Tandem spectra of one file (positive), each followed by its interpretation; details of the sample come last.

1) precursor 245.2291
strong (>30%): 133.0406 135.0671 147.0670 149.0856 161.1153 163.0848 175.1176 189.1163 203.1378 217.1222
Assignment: Composition C18H29+; not identified further. A better scan would help confirm this. Some main peaks are unassigned, so the spectrum may be mixed. Observed at 1539 s.

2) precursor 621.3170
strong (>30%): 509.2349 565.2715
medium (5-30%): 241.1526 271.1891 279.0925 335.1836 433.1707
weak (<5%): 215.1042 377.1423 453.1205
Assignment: Composition C33H51O7P2+; not identified further. A better scan would help confirm this. Observed at 1522 s.

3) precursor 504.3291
strong (>30%): 375.1757 [C21H28O4P+ (loss of C8H19N)] 431.2390 [C25H36O4P+ (loss of C4H11N)]
medium (5-30%): 229.0040 241.0648 319.1128 [C17H20O4P+ (loss of C12H27N)] 487.3024 [C29H44O4P+ (loss of NH3)]
weak (<5%): 108.0453 183.0438 417.0836 436.1809
Assignment: Tentative composition C29H47NO4P+. Observed at 1522 s.
Possible structures for C29H43O4P [M+NH4]+ (probability): CC(C)(C)c1cc2c(c(C(C)(C)C)c1)OP(=O)(O)Oc1c(cc(C(C)(C)C)cc1C(C)(C)C)C2 47% | something else 53%

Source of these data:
Organism or sample type: Mus musculus
Acquired on: LTQ Orbitrap Velos
Study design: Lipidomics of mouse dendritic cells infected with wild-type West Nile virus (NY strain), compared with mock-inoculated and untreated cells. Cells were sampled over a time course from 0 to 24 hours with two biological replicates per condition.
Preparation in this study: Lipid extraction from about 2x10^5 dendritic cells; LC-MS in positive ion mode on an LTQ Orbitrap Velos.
Material: dendritic cells
Treatment: untreated
Method: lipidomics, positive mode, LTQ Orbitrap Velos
Time: 0 h
Study: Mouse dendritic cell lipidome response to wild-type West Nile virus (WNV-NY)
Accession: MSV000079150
